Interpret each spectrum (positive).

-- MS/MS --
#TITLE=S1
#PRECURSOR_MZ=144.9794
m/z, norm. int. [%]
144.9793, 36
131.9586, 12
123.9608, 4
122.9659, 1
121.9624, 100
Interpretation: Reads as inorganic or metal-containing ion. A better scan would help confirm this. Elutes at 452 s.

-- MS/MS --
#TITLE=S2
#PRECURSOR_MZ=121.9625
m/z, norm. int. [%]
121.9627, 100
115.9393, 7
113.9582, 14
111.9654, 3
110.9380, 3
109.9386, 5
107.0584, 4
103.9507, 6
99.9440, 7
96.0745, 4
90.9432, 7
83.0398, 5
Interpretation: Reads as inorganic or metal-containing ion. Elutes at 452 s.

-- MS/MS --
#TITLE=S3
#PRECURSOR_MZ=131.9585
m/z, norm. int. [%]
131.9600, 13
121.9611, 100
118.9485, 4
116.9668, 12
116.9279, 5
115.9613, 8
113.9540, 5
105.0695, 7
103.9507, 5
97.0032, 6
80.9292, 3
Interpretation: Reads as inorganic or metal-containing ion. A better scan would help confirm this. Elutes at 452 s.

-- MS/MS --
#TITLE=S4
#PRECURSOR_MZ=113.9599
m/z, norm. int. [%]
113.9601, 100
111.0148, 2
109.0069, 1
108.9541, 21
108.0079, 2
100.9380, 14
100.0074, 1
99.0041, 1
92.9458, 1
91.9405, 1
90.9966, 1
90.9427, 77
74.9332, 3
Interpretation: Reads as inorganic or metal-containing ion. Elutes at 453 s.

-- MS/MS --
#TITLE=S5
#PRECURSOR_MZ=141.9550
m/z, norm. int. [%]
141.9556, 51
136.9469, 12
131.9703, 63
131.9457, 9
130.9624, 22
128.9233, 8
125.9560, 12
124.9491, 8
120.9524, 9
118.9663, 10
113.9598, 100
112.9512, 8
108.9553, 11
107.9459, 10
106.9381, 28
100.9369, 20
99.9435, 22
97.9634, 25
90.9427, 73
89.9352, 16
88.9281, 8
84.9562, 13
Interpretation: Reads as inorganic or metal-containing ion. Elutes at 458 s.

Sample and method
Organism: Homo sapiens
Mass spectrometer: maXis
Study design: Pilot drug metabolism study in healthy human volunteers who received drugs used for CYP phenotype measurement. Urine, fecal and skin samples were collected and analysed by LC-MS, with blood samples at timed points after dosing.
Clinical group: healthy
Material: skin
Study: DrugMetabolism
